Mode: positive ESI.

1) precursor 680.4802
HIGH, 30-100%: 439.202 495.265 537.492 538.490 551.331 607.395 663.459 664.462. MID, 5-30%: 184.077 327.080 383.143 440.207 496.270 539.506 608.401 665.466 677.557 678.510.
Fragment formulas: 663.459 C42H64O4P+, 551.331 C34H48O4P+, 495.265 C30H40O4P+, 439.202 C26H32O4P+. [M+NH4]+ of C42H63O4P; best candidate, uncertain: Tris(2,4-di-tert-butylphenyl)phosphate, CC(C)(C)c1ccc(OP(=O)(Oc2ccc(C(C)(C)C)cc2C(C)(C)C)Oc2ccc(C(C)(C)C)cc2C(C)(C)C)c(C(C)(C)C)c1. tR 679 s.
Possible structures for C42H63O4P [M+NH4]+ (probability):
- Tris(2,4-di-tert-butylphenyl)phosphate, CC(C)(C)c1ccc(OP(=O)(Oc2ccc(C(C)(C)C)cc2C(C)(C)C)Oc2ccc(C(C)(C)C)cc2C(C)(C)C)c(C(C)(C)C)c1: 0.63
- other: 0.37

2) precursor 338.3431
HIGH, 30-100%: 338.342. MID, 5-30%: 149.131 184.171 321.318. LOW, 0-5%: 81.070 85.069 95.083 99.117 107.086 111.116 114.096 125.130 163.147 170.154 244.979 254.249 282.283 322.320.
A weak lead: FA 22:1 amide, C22H43NO, [M+H]+. tR 691 s.

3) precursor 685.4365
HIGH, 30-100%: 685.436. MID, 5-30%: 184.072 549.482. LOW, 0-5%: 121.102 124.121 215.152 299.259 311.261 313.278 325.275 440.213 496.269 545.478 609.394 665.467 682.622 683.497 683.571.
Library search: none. Formula: undetermined. Low-mass fragments fit 121.102 C9H13+. tR 694 s.

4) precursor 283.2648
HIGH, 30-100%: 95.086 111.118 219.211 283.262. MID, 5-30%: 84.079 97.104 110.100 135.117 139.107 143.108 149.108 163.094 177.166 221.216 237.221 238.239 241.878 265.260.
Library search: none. Formula: undetermined. Low-mass fragments fit 111.118 C8H15+, 95.086 C7H11+. tR 694 s.

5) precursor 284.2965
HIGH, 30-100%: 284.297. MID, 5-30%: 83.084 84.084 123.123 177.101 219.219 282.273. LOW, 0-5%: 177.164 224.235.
Best ion formula, uncertain: C18H38NO+. tR 697 s.

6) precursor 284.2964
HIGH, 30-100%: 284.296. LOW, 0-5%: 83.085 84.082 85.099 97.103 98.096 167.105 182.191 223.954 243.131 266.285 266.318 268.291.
Fragments: 182.191 C12H24N+, 98.096 C6H12N+, 84.082 C5H10N+, 83.085 C6H11+. C18H38NO+; most likely C18H37NO as [M+H]+. No structure assigned. tR 699 s.
Possible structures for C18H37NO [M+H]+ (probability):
- 2-butyl-2-heptan-2-yl-4,4,6-trimethyl-1,3-oxazinane, CCCCCC(C)C1(CCCC)NC(C)(C)CC(C)O1: 0.06
- CCCCC1(C(C)CC(C)(C)C)NC(C)(C)CC(C)O1: 0.05
- 1-dodecyl-1-oxidoazepan-1-ium, CCCCCCCCCCCC[N+]1([O-])CCCCCC1: 0.03
- other: 0.86

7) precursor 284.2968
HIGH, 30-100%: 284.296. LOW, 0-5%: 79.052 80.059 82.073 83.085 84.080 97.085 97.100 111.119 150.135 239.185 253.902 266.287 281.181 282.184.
C18H38NO+; most likely C18H37NO as [M+H]+. No structure assigned. tR 702 s.

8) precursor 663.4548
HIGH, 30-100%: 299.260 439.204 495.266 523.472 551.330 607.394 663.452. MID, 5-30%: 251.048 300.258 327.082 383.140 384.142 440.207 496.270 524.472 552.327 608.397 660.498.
C42H64O4P+; most likely C42H63O4P as [M+H]+. No structure assigned. tR 706 s.

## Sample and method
Organism or sample type: Mus musculus
MS platform: maXis
Preparation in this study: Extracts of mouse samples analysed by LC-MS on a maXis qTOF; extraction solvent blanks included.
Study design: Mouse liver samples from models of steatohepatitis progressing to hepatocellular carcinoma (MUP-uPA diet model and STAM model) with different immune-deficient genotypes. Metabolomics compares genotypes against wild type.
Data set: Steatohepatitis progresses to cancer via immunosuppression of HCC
